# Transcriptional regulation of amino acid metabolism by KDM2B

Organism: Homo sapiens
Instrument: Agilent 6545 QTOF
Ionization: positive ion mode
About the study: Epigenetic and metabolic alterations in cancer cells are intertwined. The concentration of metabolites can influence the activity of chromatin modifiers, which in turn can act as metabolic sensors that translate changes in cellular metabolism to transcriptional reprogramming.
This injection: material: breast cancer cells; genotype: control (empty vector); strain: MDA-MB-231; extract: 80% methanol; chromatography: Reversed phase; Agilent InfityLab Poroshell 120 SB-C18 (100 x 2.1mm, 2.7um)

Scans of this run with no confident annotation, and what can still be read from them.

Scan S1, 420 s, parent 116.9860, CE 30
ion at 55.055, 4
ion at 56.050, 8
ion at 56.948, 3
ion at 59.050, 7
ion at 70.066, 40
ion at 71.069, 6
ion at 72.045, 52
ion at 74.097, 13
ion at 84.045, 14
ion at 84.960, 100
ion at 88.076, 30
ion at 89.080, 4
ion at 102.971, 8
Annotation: Mass differences fit CH4O to 84.960.

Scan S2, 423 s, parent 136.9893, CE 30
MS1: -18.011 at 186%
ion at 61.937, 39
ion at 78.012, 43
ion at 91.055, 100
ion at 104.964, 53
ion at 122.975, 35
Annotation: Likely iron adduct ion: FeC2H9O3+. A better scan would help confirm this. Confidence 0.93.

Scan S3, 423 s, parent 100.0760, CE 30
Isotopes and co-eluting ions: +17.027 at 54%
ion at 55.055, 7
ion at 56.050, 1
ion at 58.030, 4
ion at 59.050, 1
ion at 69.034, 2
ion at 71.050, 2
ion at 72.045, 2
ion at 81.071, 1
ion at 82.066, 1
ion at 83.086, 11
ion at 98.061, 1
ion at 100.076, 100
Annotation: Best ion formula, uncertain: C5H10NO+. Confidence 0.85.
Fragment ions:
- 100.076 = C5H10NO+ (precursor)
- 82.066 = C5H8N+ (loss of H2O)
- 72.045 = C3H6NO+ (loss of C2H4)
- 71.050 = C4H7O+ (loss of CH3N)
- 69.034 = C4H5O+ (loss of CH5N)
- 59.050 = C3H7O+ (loss of C2H3N)
- 58.030 = C2H4NO+ (loss of C3H6)
- 56.050 = C3H6N+ (loss of C2H4O)
- 55.055 = C4H7+ (loss of CH3NO)

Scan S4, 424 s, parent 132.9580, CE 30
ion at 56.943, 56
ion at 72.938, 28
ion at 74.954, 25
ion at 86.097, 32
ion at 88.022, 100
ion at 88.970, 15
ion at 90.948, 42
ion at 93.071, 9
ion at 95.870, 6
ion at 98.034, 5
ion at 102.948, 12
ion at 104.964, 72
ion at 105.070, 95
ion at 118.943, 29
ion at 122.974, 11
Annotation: Likely inorganic or metal-containing ion. Confidence 0.80. The spectrum may be mixed.

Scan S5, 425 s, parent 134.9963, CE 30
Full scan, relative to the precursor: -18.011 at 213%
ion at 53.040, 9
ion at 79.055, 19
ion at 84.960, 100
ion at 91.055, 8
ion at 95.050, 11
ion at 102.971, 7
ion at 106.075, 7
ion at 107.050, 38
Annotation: No confident match or formula.

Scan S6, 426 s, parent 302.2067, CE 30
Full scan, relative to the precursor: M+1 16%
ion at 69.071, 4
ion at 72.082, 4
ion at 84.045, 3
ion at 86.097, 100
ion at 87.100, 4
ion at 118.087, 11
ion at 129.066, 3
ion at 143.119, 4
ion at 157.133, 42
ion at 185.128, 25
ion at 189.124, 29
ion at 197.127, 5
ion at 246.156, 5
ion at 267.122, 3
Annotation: [M+H]+ of C14H27N3O4; a weak lead is Ala-Ile-Val, CCC(C)C(NC(=O)C(C)N)C(=O)NC(C(=O)O)C(C)C or something close to it. Confidence 0.56.
Fragment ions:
- 189.124 = C8H17N2O3+
- 157.133 = C8H17N2O+
- 118.087 = C5H12NO2+
- 86.097 = C5H12N+
Structure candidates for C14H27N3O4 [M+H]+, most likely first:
- 56% Ala-Ile-Val, CCC(C)C(NC(=O)C(C)N)C(=O)NC(C(=O)O)C(C)C
- 6% Ala-Leu-Val, CC(C)CC(NC(=O)C(C)N)C(=O)NC(C(=O)O)C(C)C
- 38% other

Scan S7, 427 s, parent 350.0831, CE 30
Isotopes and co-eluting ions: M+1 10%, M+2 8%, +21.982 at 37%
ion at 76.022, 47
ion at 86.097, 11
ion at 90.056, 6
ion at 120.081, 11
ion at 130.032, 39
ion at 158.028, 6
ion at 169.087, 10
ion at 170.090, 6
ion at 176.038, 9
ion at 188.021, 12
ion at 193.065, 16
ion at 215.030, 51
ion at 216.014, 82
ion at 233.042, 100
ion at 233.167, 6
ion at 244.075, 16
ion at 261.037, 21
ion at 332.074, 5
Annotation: Small ions: 169.087 C9H13O3+, 120.081 C8H10N+, 90.056 C3H8NO2+, 86.097 C5H12N+.

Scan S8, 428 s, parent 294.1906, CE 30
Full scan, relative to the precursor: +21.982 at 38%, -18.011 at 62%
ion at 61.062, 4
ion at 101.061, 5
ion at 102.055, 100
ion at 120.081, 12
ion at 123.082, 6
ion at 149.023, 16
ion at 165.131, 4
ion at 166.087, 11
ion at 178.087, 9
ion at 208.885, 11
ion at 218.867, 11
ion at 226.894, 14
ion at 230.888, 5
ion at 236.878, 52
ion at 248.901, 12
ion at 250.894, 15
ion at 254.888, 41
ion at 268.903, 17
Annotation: Likely inorganic or metal-containing ion. Confidence 0.80.

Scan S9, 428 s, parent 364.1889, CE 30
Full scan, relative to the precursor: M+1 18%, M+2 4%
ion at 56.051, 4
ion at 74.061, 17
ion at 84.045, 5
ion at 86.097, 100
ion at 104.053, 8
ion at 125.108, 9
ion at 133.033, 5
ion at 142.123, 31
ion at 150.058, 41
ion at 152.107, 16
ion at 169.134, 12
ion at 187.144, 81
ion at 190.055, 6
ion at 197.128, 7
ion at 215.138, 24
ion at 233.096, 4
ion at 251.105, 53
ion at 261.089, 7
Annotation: [M+H]+ of C15H29N3O5S; a weak lead is Thr-Ile-Met, CCC(C)C(NC(=O)C(N)C(C)O)C(=O)NC(CCSC)C(=O)O or something close to it. Confidence 0.52.
Fragment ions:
- 233.096 = C9H17N2O3S+
- 187.144 = C9H19N2O2+
- 169.134 = C9H17N2O+
- 152.107 = C9H14NO+
- 150.058 = C5H12NO2S+
- 142.123 = C8H16NO+
- 133.033 = C5H9O2S+
- 125.108 = C7H13N2+
- 104.053 = C4H10NS+
- 86.097 = C5H12N+
- 84.045 = C4H6NO+
- 74.061 = C3H8NO+
- 56.051 = C3H6N+

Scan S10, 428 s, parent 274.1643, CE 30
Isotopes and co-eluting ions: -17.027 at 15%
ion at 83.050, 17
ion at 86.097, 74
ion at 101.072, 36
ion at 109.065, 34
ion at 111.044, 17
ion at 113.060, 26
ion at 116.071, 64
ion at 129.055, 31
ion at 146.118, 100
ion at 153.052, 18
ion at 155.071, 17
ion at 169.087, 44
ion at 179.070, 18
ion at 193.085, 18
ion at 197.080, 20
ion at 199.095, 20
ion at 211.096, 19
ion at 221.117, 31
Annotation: Best ion formula, uncertain: C13H24NO5+. Confidence 0.87.
Fragment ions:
- 221.117 = C13H17O3+ (loss of 2 H2O + NH3)
- 169.087 = C9H13O3+
- 155.071 = C8H11O3+
- 146.118 = C7H16NO2+
- 129.055 = C6H9O3+
- 116.071 = C5H10NO2+
- 113.060 = C6H9O2+
- 111.044 = C6H7O2+
- 109.065 = C7H9O+
- 86.097 = C5H12N+
- 83.050 = C5H7O+

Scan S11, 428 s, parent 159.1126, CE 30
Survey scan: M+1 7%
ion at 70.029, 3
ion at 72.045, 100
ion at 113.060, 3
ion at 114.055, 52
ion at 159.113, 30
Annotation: [M+H]+ of C7H14N2O2; a weak lead is N,N-dimethylmorpholine-4-carboxamide, CN(C)C(=O)N1CCOCC1 or something close to it. Confidence 0.51.
Fragment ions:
- 159.113 = C7H15N2O2+ (precursor)
- 114.055 = C5H8NO2+ (loss of C2H7N)
- 72.045 = C3H6NO+ (loss of C4H9NO)
Structure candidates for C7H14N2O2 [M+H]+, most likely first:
- 40% N,N-dimethylmorpholine-4-carboxamide, CN(C)C(=O)N1CCOCC1
- 60% other

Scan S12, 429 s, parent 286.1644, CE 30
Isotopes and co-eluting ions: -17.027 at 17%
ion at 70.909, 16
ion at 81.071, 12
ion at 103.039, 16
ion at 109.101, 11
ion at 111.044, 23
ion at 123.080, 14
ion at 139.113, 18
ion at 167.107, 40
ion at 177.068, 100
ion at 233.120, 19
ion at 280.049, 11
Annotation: Best ion formula, uncertain: C14H24NO5+. Another ion of the same compound would help confirm this. Much of the strong signal is not assigned to this ion.

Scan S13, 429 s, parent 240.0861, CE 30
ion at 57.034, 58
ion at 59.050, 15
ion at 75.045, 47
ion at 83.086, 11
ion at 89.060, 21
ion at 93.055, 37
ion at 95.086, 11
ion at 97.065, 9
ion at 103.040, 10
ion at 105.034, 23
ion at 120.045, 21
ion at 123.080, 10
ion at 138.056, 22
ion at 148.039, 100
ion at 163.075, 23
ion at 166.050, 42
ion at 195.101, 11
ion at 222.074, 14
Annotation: Likely formula C11H13NO5 ([M+H]+, ion C11H14NO5+). Confidence 0.86.
Fragment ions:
- 166.050 = C8H8NO3+ (loss of C3H6O2)
- 163.075 = C10H11O2+ (loss of CH3NO3)
- 148.039 = C8H6NO2+ (loss of C3H8O3)
- 138.056 = C7H8NO2+
- 123.080 = C8H11O+
- 120.045 = C7H6NO+
- 105.034 = C7H5O+
- 103.040 = C4H7O3+
- 97.065 = C6H9O+
- 95.086 = C7H11+
- 93.055 = C3H9O3+
- 89.060 = C4H9O2+
- 83.086 = C6H11+
- 75.045 = C3H7O2+
- 59.050 = C3H7O+
- 57.034 = C3H5O+

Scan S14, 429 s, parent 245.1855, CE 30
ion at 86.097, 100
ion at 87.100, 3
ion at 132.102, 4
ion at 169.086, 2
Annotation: [M+H]+ of C12H24N2O3; a weak lead is H-Leu-Ile-OH, CCC(C)C(NC(=O)C(N)CC(C)C)C(=O)O or something close to it. Confidence 0.52.
Fragment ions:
- 132.102 = C6H14NO2+
- 86.097 = C5H12N+
Structure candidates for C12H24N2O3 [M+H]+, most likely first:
- 6% Isoleucylisoleucine, CCC(C)C(N)C(=O)NC(C(=O)O)C(C)CC
- 5% Leucylleucine, CC(C)CC(N)C(=O)NC(CC(C)C)C(=O)O
- 5% H-Leu-Ile-OH, CCC(C)C(NC(=O)C(N)CC(C)C)C(=O)O
- 4% H-Ile-Leu-OH, CCC(C)C(N)C(=O)NC(CC(C)C)C(=O)O
- 80% other

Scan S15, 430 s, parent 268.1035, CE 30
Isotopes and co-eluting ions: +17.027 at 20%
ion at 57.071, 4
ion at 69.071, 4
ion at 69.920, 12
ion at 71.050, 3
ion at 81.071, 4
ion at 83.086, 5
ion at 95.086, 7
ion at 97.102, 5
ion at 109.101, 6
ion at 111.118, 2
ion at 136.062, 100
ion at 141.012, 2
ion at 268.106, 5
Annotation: Likely Adenosine, Nc1ncnc2c1ncn2C1OC(CO)C(O)C1O or a close isomer (C10H13N5O4, [M+H]+). Confidence 0.79.
Fragment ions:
- 268.106 = C10H14N5O4+ (precursor)
- 136.062 = C5H6N5+
- 97.102 = C7H13+
- 95.086 = C7H11+
- 83.086 = C6H11+
Structure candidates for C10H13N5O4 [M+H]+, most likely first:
- 39% Adenosine, Nc1ncnc2c1ncn2C1OC(CO)C(O)C1O
- 61% other

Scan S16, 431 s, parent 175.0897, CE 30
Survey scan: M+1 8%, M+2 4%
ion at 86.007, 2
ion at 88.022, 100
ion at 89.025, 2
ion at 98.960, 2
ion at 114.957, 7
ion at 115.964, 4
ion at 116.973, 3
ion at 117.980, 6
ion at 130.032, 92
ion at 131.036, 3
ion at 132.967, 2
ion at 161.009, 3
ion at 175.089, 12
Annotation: Likely formula C7H14N2OS ([M+H]+, ion C7H15N2OS+). Confidence 0.89.
Fragment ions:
- 175.089 = C7H15N2OS+ (precursor)
- 130.032 = C5H8NOS+ (loss of C2H7N)
- 88.022 = C3H6NS+ (loss of C4H9NO)
Structure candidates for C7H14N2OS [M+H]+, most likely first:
- 37% N,N-dimethylmorpholine-4-carbothioamide, CN(C)C(=S)N1CCOCC1
- 63% other

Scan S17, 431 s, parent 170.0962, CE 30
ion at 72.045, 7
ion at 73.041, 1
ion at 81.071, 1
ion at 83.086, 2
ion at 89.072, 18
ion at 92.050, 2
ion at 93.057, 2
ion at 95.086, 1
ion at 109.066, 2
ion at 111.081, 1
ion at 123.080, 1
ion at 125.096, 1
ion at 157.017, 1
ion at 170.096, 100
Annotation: The ion is C12H12N+.

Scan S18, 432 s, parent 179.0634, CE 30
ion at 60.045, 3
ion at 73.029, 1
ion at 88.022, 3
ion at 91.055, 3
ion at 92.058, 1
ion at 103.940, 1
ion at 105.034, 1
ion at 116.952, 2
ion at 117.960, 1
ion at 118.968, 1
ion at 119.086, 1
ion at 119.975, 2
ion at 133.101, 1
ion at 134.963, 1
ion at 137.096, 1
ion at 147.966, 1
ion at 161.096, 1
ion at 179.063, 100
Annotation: Likely inorganic or metal-containing ion. A better scan would help confirm this. Confidence 0.78.

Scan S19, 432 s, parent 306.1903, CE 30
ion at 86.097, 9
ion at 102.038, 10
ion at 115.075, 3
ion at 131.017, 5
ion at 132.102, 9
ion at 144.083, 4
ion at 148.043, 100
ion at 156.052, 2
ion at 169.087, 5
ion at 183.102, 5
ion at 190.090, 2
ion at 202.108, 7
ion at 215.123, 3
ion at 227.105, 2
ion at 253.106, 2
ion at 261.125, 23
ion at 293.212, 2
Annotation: Best ion formula, uncertain: C14H28NO6+. A better scan would help confirm this. Much of the strong signal is not assigned to this ion.

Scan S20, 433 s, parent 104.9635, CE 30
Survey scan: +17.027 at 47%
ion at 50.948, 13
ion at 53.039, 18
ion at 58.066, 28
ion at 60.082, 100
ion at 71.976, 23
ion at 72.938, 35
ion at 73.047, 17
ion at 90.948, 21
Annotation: Likely iron adduct ion: FeCH5O2+. Confidence 0.97.

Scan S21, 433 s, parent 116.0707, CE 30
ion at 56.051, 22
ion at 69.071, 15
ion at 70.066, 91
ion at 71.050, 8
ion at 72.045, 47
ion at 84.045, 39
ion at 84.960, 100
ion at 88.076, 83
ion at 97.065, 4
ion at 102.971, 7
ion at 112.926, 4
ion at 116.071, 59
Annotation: Likely formula C5H9NO2 ([M+H]+, ion C5H10NO2+). Confidence 0.77.
Fragment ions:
- 116.071 = C5H10NO2+ (precursor)
- 88.076 = C4H10NO+ (loss of CO)
- 84.045 = C4H6NO+ (loss of CH4O)
- 72.045 = C3H6NO+ (loss of C2H4O)
- 71.050 = C4H7O+ (loss of CH3NO)
- 70.066 = C4H8N+ (loss of CH2O2)
- 56.051 = C3H6N+ (loss of C2H4O2)

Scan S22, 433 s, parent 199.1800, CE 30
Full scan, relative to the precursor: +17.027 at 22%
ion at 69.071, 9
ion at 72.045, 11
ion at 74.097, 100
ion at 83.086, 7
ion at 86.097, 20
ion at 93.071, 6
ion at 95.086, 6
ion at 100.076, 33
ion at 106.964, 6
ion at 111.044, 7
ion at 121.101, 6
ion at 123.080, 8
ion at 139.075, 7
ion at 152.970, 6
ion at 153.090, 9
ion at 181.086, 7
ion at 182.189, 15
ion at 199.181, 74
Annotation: Likely formula C11H22N2O ([M+H]+, ion C11H23N2O+). Class: Organic carbonic acids and derivatives. Confidence 0.89.
Fragment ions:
- 199.181 = C11H23N2O+ (precursor)
- 121.101 = C9H13+ (loss of C2H10N2O)
- 100.076 = C5H10NO+ (loss of C6H13N)
- 95.086 = C7H11+
- 93.071 = C7H9+
- 86.097 = C5H12N+
- 83.086 = C6H11+
- 74.097 = C4H12N+
- 72.045 = C3H6NO+
- 69.071 = C5H9+
Structure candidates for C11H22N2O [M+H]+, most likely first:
- 42% 3-cyclohexyl-1,1-diethylurea, CCN(CC)C(=O)NC1CCCCC1
- 6% 3-(cyclopentylmethyl)-1,1-diethylurea, CCN(CC)C(=O)NCC1CCCC1
- 52% other

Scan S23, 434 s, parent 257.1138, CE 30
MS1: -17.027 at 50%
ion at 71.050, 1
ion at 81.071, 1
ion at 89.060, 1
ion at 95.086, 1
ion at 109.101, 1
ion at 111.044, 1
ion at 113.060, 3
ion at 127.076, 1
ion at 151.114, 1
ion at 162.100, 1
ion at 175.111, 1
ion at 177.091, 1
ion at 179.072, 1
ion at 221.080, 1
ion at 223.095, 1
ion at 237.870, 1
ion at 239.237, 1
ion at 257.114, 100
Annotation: Small ions: 127.076 C7H11O2+, 113.060 C6H9O2+, 111.044 C6H7O2+, 109.101 C8H13+, 95.086 C7H11+, 89.060 C4H9O2+, 81.071 C6H9+. Commonly read as 89.060 (polyethylene glycol unit), though other structures fit.

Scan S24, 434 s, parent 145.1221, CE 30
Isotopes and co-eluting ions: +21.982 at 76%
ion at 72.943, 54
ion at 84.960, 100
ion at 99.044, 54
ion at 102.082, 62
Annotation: Likely formula C8H16O2 ([M+H]+, ion C8H17O2+). Much of the strong signal is not assigned to this ion.

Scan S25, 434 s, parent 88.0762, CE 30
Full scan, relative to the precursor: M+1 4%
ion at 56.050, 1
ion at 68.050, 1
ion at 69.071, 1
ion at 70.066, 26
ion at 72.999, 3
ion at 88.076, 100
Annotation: The ion is C4H10NO+. Confidence 0.92.
Fragment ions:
- 88.076 = C4H10NO+ (precursor)
- 70.066 = C4H8N+ (loss of H2O)
- 56.050 = C3H6N+ (loss of CH4O)
Structure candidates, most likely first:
- 28% Diethanolamine, OCCNCCO as [M+H-H2O]+
- 5% 1,2-dimethylaziridin-2-ol, CN1CC1(C)O as [M+H]+
- 4% 2-(1-Aziridinyl)ethanol, OCCN1CC1 as [M+H]+
- 63% other
